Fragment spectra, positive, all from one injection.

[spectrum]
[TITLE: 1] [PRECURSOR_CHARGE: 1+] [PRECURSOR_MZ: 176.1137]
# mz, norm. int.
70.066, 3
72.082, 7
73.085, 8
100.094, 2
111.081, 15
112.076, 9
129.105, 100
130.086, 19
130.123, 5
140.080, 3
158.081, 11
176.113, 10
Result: Formula: undetermined. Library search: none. Observed at 6.9 min.

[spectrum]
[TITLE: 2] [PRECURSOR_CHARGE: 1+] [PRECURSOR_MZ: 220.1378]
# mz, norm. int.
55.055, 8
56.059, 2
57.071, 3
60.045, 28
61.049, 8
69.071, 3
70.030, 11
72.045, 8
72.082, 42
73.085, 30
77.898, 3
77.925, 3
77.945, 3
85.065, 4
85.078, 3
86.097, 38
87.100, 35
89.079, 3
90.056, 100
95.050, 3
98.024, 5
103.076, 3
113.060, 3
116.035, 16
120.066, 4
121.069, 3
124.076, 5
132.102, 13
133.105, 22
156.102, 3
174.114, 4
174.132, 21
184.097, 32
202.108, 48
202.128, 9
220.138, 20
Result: Tentatively Leu-Ser, CC(C)CC(N)C(=O)NC(CO)C(=O)O or a related isomer (C9H18N2O4, [M+H]+). Class: Carboxylic acids and derivatives. The selected precursor is its M+1 isotope peak. The spectrum may be mixed. Observed at 5.9 min.

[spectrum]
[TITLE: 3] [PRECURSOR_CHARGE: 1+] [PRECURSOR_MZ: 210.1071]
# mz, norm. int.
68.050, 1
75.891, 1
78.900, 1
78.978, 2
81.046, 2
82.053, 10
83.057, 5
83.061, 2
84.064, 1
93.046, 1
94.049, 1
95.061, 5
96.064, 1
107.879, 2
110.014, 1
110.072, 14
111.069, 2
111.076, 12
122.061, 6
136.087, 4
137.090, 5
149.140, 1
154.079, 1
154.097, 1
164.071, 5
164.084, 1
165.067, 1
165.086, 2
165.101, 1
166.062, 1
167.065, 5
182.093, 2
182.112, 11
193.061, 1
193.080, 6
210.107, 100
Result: Mass differences fit NH3 to 193.080, CO to 182.112, CH3NO to 165.086. Fragments with one fitting formula: 136.087 C7H10N3+, 95.061 C5H7N2+, 83.061 C4H7N2+, 81.046 C4H5N2+, 68.050 C4H6N+. Formula: undetermined. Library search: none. Observed at 6.5 min.

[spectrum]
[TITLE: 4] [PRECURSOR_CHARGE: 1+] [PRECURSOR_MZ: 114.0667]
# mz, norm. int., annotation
72.045, 1, C3H6NO+ loss of CH2N2
86.072, 9, C3H8N3+ loss of CO
104.082, 1, 
114.067, 100, C4H8N3O+ (precursor)
Result: Likely Creatinine, CN1CC(=O)NC1=N (C4H7N3O, [M+H]+). Observed at 6.6 min.
Structure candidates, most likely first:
- Creatinine, CN1CC(=O)NC1=N as [M+H]+, p=0.71
- Creatine, CN(CC(=O)O)C(=N)N as [M+H-H2O]+, p=0.05
- other, p=0.24

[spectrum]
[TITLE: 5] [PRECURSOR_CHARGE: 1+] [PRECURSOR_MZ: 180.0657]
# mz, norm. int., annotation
56.966, 1, 
77.877, 1, 
77.921, 1, 
78.025, 1, 
78.030, 1, 
85.115, 1, 
89.117, 1, 
94.029, 1, 
107.875, 1, 
112.040, 33, C5H6NO2+ loss of C4H4O
122.024, 1, 
134.060, 1, 
134.097, 4, 
140.034, 25, C6H6NO3+ loss of C3H4
180.066, 100, C9H10NO3+ (precursor)
Result: C9H10NO3+; most likely C9H9NO3 as [M+H]+. No structure assigned. Class: Pyridines and derivatives. Observed at 6.3 min.

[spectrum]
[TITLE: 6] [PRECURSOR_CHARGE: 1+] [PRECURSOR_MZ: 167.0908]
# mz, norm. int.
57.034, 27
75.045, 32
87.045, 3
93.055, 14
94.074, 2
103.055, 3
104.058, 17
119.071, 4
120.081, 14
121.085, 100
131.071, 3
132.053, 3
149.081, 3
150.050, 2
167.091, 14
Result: Mass differences fit CH2O2 to 121.085. Fragments with one fitting formula: 93.055 C3H9O3+, 75.045 C3H7O2+. Formula: undetermined. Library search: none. Observed at 6.8 min.

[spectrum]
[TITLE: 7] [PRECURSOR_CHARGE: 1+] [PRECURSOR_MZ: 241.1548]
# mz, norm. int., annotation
58.066, 13, C3H8N+
70.066, 3, C4H8N+
84.082, 6, C5H10N+
98.097, 1, C6H12N+
196.097, 1, C10H14NO3+ loss of C2H7N
241.155, 100, C12H21N2O3+ (precursor)
Result: The ion is C12H21N2O3+. Observed at 6.8 min.
Structure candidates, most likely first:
- N,N-dimethyl-prolyl-proline, C[N+]1(C)CCCC1C(=O)N1CCCC1C(=O)O as [M]+, p=0.30
- CN(C)CC1(C(=O)N2CCCC2C(=O)O)CC1 as [M+H]+ (in silico), p=0.03
- CN(C)CCC=CC(=O)N1CCCC1C(=O)O as [M+H]+ (in silico), p=0.03
- other, p=0.64

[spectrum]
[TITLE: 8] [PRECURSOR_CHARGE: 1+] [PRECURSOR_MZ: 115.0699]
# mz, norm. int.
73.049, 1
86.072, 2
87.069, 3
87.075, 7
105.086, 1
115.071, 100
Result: The ion is C4H8N3O+. The selected precursor is its M+1 isotope peak. Observed at 6.6 min.

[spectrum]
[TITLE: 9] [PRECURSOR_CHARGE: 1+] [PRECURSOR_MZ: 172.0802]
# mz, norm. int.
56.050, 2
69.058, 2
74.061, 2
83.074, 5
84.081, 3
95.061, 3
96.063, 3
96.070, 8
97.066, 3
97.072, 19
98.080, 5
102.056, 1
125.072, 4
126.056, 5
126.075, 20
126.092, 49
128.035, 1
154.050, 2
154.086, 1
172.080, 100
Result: The ion is C7H11N2O3+. The selected precursor is its M+1 isotope peak. Observed at 6.4 min.

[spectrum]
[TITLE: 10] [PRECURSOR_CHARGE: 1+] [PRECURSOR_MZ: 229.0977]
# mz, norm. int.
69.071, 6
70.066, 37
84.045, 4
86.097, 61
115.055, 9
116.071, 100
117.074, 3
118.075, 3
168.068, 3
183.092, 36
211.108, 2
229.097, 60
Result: Tentative composition C13H13N2O2+. This spectrum alone may not be enough to confirm it. The spectrum may be mixed. Observed at 6.4 min.

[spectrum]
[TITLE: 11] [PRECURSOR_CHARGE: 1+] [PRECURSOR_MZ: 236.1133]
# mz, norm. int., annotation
60.045, 16, C2H6NO+
68.050, 13, C4H6N+
69.034, 4, 
70.066, 12, C4H8N+
80.050, 5, C5H6N+
81.034, 6, C5H5O+
81.046, 3, 
82.054, 4, 
84.045, 37, C4H6NO+
84.921, 3, 
86.097, 57, C5H12N+
87.094, 5, 
87.100, 34, 
89.051, 3, 
96.045, 25, C5H6NO+
97.029, 7, C5H5O2+
98.061, 12, C5H8NO+
107.880, 3, 
108.044, 3, 
110.072, 14, 
111.075, 6, 
120.062, 3, 
123.056, 5, 
126.055, 100, C6H8NO2+
138.055, 40, C7H8NO2+ loss of C2H10O4
144.066, 44, C6H10NO3+ loss of C3H8O3
151.051, 11, 
159.064, 3, 
168.065, 16, C8H10NO3+ loss of CH8O3
180.113, 3, 
186.076, 65, C8H12NO4+ loss of CH6O2
190.099, 3, 
190.143, 4, 
193.097, 42, 
204.087, 60, C8H14NO5+ loss of CH4O
208.108, 5, 
Result: Likely Methyl 2-acetamido-2-deoxy-glucopyranoside, COC1OC(CO)C(O)C(O)C1NC(C)=O or a close isomer (C9H17NO6, [M+H]+). Class: Organooxygen compounds. Observed at 5.9 min.
Structure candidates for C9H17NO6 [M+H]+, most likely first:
- Methyl 2-acetamido-2-deoxy-glucopyranoside, COC1OC(CO)C(O)C(O)C1NC(C)=O, p=0.24
- COC1OC(CO)C(O)C(NC(C)=O)C1O, p=0.04
- COC1OC(C(O)CO)C(O)C1NC(C)=O, p=0.03
- other, p=0.69

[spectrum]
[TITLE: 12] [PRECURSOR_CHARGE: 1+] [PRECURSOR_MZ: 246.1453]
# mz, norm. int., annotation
55.055, 11, C4H7+
72.082, 57, C4H10N+
84.045, 32, C4H6NO+
86.097, 29, C5H12N+
89.072, 4, C3H9N2O+
118.087, 2, 
129.102, 2, 
130.050, 25, C5H8NO3+
133.061, 14, C4H9N2O3+
147.077, 100, C5H11N2O3+ loss of C5H9NO
200.129, 4, 
205.119, 2, 
228.133, 6, C10H18N3O3+ loss of H2O
229.119, 16, C10H17N2O4+ loss of NH3
246.146, 38, C10H20N3O4+ (precursor)
Result: Tentatively H-Val-Gln-OH, CC(C)C(N)C(=O)NC(CCC(N)=O)C(=O)O or a related isomer (C10H19N3O4, [M+H]+). Class: Carboxylic acids and derivatives. Observed at 7.0 min.
Structure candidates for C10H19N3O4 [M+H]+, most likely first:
- H-Val-Gln-OH, CC(C)C(N)C(=O)NC(CCC(N)=O)C(=O)O, p=0.54
- other, p=0.46

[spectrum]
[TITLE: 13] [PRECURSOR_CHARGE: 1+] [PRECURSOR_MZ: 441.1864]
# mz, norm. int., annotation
69.034, 2, 
70.066, 21, C4H8N+
72.082, 2, 
81.034, 2, 
91.055, 11, C7H7+
93.071, 2, 
95.050, 2, 
96.045, 3, C5H6NO+
103.055, 2, C8H7+
107.050, 17, C7H7O+
112.040, 2, 
114.056, 4, C5H8NO2+
114.066, 3, 
116.071, 14, C5H10NO2+
119.049, 6, C8H7O+
121.065, 7, C8H9O+
135.068, 2, 
136.076, 8, C8H10NO+
146.060, 4, C9H8NO+
147.044, 3, C9H7O2+
148.076, 3, C9H10NO+
160.077, 2, C10H10NO+
213.124, 2, 
214.087, 2, C13H12NO2+
215.139, 9, C10H19N2O3+
242.102, 2, 
260.091, 2, 
262.108, 5, C14H16NO4+
279.135, 10, C14H19N2O4+
280.118, 17, C14H18NO5+
281.113, 2, C13H17N2O5+
357.145, 44, C19H21N2O5+ loss of CH8O4
387.155, 3, C20H23N2O6+ loss of 3 H2O
405.166, 53, C20H25N2O7+ loss of 2 H2O
423.176, 32, C20H27N2O8+ loss of H2O
441.187, 100, C20H29N2O9+ (precursor)
Result: C20H29N2O9+; most likely C20H28N2O9 as [M+H]+. No structure assigned. Observed at 6.6 min.
Structure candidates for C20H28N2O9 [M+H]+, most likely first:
- O=C(CNC(Cc1ccc(O)cc1)C(=O)N1CCCC1C(=O)O)C(O)C(O)C(O)CO (in silico), p=0.09
- O=C(O)C1CCCN1C(=O)C(Cc1ccc(O)cc1)NCC1(O)OC(CO)C(O)C1O (in silico), p=0.05
- other, p=0.86

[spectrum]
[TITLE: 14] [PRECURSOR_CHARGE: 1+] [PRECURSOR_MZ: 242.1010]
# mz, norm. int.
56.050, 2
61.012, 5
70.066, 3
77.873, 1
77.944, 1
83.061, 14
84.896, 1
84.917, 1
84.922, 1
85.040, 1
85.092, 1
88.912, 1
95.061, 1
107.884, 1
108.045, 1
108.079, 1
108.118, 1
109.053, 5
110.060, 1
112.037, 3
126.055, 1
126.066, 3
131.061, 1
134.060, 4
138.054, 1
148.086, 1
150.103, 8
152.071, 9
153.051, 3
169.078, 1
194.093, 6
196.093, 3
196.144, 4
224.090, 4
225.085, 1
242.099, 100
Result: Tentative composition C9H17NNaO5+. This scan alone may not settle the call. Observed at 6.4 min.

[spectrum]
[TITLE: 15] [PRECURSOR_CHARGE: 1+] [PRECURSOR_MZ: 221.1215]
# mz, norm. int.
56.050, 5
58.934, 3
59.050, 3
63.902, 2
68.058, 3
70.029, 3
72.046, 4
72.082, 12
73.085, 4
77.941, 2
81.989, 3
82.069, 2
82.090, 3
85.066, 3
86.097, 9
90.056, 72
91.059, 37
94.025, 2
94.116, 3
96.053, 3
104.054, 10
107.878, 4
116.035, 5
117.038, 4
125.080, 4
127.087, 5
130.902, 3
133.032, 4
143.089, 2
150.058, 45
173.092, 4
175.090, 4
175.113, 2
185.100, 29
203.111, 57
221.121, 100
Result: The ion is C9H18NO5+. The selected precursor is its M+1 isotope peak. Observed at 6.1 min.

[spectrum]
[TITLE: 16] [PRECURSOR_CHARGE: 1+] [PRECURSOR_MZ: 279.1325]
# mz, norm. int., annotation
70.066, 8, C4H8N+
91.055, 10, C7H7+
114.066, 8, 
116.071, 19, C5H10NO2+
119.050, 3, 
124.051, 7, 
136.076, 15, C8H10NO+
149.023, 3, 
149.046, 9, 
166.073, 100, 
167.056, 9, 
279.136, 14, 
Result: Tentative composition C12H20N2NaO4+. Another ion of the same compound would help confirm this. The spectrum may be mixed. Observed at 6.7 min.

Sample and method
Species: Homo sapiens
Instrument: Thermo Q Exactive HF hybrid Orbitrap
Sample metadata: material: feces; clinical group: peanut allergic; time: infancy; allergic infant: Allergic infant; chromatography: HILIC; SeQuant ZIC-pHILIC (150 x 2.1 mm,5um)
Study: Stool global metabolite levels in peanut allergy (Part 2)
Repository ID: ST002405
